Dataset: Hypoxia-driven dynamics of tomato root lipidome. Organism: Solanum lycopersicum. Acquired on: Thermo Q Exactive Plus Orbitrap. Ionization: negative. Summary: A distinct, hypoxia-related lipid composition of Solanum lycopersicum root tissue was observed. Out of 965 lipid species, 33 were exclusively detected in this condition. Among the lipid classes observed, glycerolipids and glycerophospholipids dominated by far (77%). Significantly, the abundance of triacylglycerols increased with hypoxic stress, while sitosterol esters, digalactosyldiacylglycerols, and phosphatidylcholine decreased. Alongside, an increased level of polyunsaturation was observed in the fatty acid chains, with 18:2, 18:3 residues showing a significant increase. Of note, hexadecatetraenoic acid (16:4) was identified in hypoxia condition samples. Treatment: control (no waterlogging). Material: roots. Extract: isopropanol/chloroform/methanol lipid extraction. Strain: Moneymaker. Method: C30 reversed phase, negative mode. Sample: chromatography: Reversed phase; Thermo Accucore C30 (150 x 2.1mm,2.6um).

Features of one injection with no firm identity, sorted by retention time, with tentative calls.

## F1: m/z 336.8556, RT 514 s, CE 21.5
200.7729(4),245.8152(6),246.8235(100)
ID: Reads as inorganic or metal-containing ion. A better scan would help confirm this. Confidence 0.78.

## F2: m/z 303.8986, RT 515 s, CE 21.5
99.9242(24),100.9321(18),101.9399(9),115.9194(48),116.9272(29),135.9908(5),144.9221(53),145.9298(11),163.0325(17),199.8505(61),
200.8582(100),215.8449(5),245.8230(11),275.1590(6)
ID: Reads as inorganic or metal-containing ion. Confidence 0.80.

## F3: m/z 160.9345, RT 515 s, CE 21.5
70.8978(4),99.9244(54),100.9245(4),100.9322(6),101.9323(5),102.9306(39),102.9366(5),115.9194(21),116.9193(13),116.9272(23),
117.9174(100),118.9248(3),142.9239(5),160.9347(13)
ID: Reads as inorganic or metal-containing ion. Confidence 0.80. The spectrum may be mixed.

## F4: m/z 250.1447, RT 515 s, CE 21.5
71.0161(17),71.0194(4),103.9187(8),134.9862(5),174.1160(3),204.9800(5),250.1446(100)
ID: Reads as inorganic or metal-containing ion. A better scan would help confirm this. Confidence 0.78.

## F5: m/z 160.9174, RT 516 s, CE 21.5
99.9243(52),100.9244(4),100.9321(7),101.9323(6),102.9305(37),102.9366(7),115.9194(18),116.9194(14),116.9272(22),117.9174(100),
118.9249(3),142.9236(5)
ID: Reads as inorganic or metal-containing ion. Confidence 0.80. The spectrum may be mixed.

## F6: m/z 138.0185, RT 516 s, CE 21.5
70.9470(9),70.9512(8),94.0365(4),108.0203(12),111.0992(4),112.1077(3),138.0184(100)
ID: Reads as inorganic or metal-containing ion. A better scan would help confirm this. Confidence 0.78.

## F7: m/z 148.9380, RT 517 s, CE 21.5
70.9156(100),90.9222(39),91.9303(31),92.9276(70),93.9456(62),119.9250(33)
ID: Reads as inorganic or metal-containing ion. Confidence 0.80. The spectrum may be mixed.

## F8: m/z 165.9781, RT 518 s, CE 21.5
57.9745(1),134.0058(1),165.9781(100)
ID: Reads as inorganic or metal-containing ion. A better scan would help confirm this. Confidence 0.78.
